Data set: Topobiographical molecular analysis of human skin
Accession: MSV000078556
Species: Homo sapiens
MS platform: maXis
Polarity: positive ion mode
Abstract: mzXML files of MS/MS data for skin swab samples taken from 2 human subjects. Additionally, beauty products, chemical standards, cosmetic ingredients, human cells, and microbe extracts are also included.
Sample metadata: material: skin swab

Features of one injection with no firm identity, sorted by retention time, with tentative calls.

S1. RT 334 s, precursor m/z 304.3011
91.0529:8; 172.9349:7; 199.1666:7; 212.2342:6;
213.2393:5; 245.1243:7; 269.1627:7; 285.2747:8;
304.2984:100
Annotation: Ion formula probably C21H38N+.

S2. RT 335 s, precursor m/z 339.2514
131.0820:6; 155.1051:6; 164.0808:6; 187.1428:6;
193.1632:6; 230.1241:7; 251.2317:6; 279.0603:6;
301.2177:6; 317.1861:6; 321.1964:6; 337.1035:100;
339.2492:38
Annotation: Ion formula probably C18H36NaO4+. This scan alone may not settle the call. Some main peaks are unassigned, so the spectrum may be mixed.

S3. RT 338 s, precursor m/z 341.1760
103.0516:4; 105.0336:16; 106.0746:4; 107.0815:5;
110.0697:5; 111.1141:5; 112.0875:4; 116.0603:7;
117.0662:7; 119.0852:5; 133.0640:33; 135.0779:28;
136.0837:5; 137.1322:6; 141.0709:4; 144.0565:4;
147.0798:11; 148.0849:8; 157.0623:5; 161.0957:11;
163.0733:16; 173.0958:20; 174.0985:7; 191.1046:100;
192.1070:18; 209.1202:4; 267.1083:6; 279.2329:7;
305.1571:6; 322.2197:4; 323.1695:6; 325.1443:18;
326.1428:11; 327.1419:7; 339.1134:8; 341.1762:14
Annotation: [M+H]+ of C21H24O4; a weak lead is Bisphenol A diglycidyl ether, CC(C)(c1ccc(OCC2CO2)cc1)c1ccc(OCC2CO2)cc1 or something close to it. This scan alone may not settle the call.
Peaks: 105.0336 C7H5O+; 119.0852 C9H11+; 133.0640 C9H9O+; 135.0779 C9H11O+; 137.1322 C10H17+; 141.0709 C11H9+; 147.0798 C10H11O+ loss of C11H14O3; 157.0623 C11H9O+ loss of C10H16O3; 161.0957 C11H13O+ loss of C10H12O3; 163.0733 C10H11O2+ loss of C11H14O2; 173.0958 C12H13O+ loss of C9H12O3; 191.1046 C12H15O2+ loss of C9H10O2; 325.1443 C20H21O4+ loss of CH4; 341.1762 precursor
Structure candidates for C21H24O4 [M+H]+, most likely first: Bisphenol A diglycidyl ether, CC(C)(c1ccc(OCC2CO2)cc1)c1ccc(OCC2CO2)cc1: 0.29; CC(C)(c1ccc(OCC2CO2)cc1)c1ccc(OC2CCO2)cc1: 0.03; not listed: 0.68

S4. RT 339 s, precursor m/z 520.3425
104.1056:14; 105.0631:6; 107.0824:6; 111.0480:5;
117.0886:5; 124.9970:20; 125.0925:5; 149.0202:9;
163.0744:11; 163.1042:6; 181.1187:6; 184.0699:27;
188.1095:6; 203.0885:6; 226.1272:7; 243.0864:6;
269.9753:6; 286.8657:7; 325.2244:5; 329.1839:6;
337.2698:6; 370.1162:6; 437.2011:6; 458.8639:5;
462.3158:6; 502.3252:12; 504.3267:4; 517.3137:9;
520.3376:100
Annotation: Tentatively the lipid LPC 18:2 (C26H50NO7P, [M+H]+).

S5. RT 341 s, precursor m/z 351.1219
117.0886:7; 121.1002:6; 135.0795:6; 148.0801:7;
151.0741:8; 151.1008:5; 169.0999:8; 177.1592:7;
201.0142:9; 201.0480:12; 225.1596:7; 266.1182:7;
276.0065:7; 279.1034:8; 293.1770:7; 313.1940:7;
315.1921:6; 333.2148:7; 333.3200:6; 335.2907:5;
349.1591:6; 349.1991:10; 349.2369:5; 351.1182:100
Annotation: Ion formula probably C19H20NaO5+. This ion alone may not settle the call.

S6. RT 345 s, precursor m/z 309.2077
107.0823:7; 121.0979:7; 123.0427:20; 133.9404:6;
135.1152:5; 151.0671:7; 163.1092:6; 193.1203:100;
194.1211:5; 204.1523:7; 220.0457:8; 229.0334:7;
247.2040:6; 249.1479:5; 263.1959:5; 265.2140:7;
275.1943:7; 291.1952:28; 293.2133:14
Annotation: Tentatively the lipid FA 18:4;O2 (C18H28O4, [M+H]+).
Peaks: 123.0427 C7H7O2+ loss of C11H22O2; 135.1152 C10H15+ loss of C8H14O4; 163.1092 C11H15O+ loss of C7H14O3; 193.1203 C12H17O2+ loss of C6H12O2; 247.2040 C17H27O+ loss of CH2O3; 249.1479 C15H21O3+ loss of C3H8O; 265.2140 C17H29O2+ loss of CO2; 291.1952 C18H27O3+ loss of H2O

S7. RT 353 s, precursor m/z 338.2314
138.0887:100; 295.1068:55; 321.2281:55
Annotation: [M+Na]+ of C17H33NO4; a weak lead is 3-hydroxy-2-(tetradecanoylamino)propanoic acid, CCCCCCCCCCCCCC(=O)NC(CO)C(=O)O or something close to it. This ion alone may not settle the call.

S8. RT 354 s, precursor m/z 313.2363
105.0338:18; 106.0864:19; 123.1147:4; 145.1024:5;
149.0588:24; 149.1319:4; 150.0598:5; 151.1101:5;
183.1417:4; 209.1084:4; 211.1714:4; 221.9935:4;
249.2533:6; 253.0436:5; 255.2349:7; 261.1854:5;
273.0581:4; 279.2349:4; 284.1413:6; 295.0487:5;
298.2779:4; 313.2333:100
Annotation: Ion formula probably C18H33O4+. This scan alone may not settle the call.

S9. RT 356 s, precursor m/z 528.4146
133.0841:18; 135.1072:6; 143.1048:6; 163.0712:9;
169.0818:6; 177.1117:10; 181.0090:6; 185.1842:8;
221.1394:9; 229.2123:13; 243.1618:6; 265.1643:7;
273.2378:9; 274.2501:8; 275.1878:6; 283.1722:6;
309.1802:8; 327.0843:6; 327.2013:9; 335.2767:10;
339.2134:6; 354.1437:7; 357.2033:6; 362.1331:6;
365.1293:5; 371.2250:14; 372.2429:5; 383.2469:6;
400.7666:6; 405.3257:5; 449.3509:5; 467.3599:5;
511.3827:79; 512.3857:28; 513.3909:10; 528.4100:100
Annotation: C26H58NO9+; most likely C26H54O9 as [M+NH4]+. No structure assigned. This scan alone may not settle the call.
Peaks: 133.0841 C6H13O3+; 143.1048 C8H15O2+; 177.1117 C8H17O4+; 229.2123 C14H29O2+; 265.1643 C12H25O6+; 273.2378 C16H33O3+; 274.2501 C19H32N+; 283.1722 C12H27O7+; 327.2013 C14H31O8+; 335.2767 C18H39O5+ loss of C8H19NO4; 371.2250 C16H35O9+ loss of C10H23N; 467.3599 C24H51O8+ loss of C2H7NO; 511.3827 C26H55O9+ loss of NH3; 528.4100 precursor
Structure candidates for C26H54O9 [M+NH4]+, most likely first: CCCCCCCCCCOCCOCCOCCOCCOCCOCCOCCOCCO: 0.35; CC(C)CCCCCCCOCCOCCOCCOCCOCCOCCOCCOCCO: 0.03; CCCCCC(CCC)COCCOCCOCCOCCOCCOCCOCCOCCO: 0.03; not listed: 0.59

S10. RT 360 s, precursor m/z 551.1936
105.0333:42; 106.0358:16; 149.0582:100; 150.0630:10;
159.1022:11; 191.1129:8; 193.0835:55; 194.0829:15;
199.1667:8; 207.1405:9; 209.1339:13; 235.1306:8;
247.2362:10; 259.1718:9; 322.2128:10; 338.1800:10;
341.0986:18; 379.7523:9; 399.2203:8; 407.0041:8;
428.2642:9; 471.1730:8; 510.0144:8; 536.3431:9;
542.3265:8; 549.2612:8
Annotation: C30H31O10+; most likely C30H30O10 as [M+H]+. No structure assigned. Likely class: Benzene and substituted derivatives. This scan alone may not settle the call.
Peaks: 105.0333 C7H5O+; 149.0582 C9H9O2+; 159.1022 C8H15O3+; 193.0835 C11H13O3+; 235.1306 C14H19O3+; 341.0986 C19H17O6+; 471.1730 C29H27O6+ loss of CH4O4
Structure candidates for C30H30O10 [M+H]+, most likely first: O=C(OCCOCCOC(=O)c1ccccc1C(=O)OCCOCCOC(=O)c1ccccc1)c1ccccc1 (in silico): 0.19; not listed: 0.81

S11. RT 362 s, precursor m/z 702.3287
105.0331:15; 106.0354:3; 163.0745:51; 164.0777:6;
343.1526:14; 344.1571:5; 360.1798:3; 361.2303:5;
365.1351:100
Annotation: [2M+NH4]+ of C20H22O5; a weak lead is Di(propylene glycol) dibenzoate, CC(COCC(C)OC(=O)c1ccccc1)OC(=O)c1ccccc1 or something close to it. This ion alone may not settle the call.
Peaks: 105.0331 C7H5O+; 163.0745 C10H11O2+; 343.1526 C20H23O5+; 365.1351 C22H21O5+

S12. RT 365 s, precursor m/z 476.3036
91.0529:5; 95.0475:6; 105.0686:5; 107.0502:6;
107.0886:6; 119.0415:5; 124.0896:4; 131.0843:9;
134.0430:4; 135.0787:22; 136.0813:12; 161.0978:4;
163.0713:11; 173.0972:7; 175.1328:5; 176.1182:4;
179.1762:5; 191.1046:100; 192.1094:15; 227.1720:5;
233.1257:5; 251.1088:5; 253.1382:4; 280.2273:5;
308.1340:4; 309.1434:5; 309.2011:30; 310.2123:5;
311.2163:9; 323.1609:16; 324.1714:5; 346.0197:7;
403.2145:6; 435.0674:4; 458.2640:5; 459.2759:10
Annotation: Ion formula probably C27H42NO6+. This scan alone may not settle the call.
Peaks: 91.0529 C7H7+; 95.0475 C6H7O+; 105.0686 C8H9+; 107.0502 C7H7O+; 131.0843 C10H11+; 135.0787 C9H11O+; 175.1328 C9H19O3+; 191.1046 C12H15O2+; 280.2273 C17H30NO2+ loss of C10H12O4; 309.2011 C18H29O4+ loss of C9H13NO2; 311.2163 C18H31O4+ loss of C9H11NO2; 459.2759 C27H39O6+ loss of NH3
Structure candidates, most likely first: CCCCOCCOCC(O)COc1ccc(C(C)(C)c2ccc(OCC3CO3)cc2)cc1 as [M+NH4]+: 0.31; COCCc1ccc(OCC(O)CN(CC(O)COc2ccc(CCOC)cc2)C(C)C)cc1 as [M+H]+: 0.03; not listed: 0.66

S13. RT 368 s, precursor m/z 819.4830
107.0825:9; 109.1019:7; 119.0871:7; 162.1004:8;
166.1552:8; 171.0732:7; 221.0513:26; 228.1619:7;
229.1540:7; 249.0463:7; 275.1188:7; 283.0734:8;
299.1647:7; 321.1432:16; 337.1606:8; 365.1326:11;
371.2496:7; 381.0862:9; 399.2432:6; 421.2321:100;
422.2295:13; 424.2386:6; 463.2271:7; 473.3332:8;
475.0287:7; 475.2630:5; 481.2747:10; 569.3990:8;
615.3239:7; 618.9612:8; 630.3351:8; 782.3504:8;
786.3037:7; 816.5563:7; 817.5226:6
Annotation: [2M+Na]+ of C18H39O7P; a weak lead is Tri(butoxyethyl)phosphate, CCCCOCCOP(=O)(OCCOCCCC)OCCOCCCC or something close to it. This ion alone may not settle the call.
Peaks: 109.1019 C8H13+; 463.2271 C18H40O11P+; 473.3332 C24H51NaO5P+; 475.2630 C20H44O10P+; 481.2747 C21H48NaO6P2+; 615.3239 C24H57O13P2+

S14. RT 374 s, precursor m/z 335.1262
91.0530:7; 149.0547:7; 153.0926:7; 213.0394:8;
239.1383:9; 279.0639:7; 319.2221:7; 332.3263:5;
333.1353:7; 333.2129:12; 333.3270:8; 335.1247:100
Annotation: Ion formula probably C19H20NaO4+. This ion alone may not settle the call.

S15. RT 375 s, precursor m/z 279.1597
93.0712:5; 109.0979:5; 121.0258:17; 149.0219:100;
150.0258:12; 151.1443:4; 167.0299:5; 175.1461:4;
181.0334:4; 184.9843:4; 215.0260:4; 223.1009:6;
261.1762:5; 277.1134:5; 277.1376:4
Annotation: C16H23O4+; most likely C16H22O4 as [M+H]+. No structure assigned. Likely class: Benzene and substituted derivatives.
Peaks: 93.0712 C7H9+ loss of C9H14O4; 121.0258 C7H5O2+ loss of C9H18O2; 149.0219 C8H5O3+ loss of C8H18O; 175.1461 C13H19+ loss of C3H4O4
Structure candidates for C16H22O4 [M+H]+, most likely first: Diisobutyl phthalate, CC(C)COC(=O)c1ccccc1C(=O)OCC(C)C: 0.13; Dibutyl phthalate, CCCCOC(=O)c1ccccc1C(=O)OCCCC: 0.05; Octyl hydrogen phthalate, CCCCCCCCOC(=O)c1ccccc1C(=O)O: 0.04; Butyl isobutyl phthalate, CCCCOC(=O)c1ccccc1C(=O)OCC(C)C: 0.04; not listed: 0.74

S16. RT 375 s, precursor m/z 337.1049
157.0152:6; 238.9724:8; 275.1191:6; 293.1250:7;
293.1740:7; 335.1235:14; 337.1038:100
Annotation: Ion formula probably C18H18NaO5+. This ion alone may not settle the call.
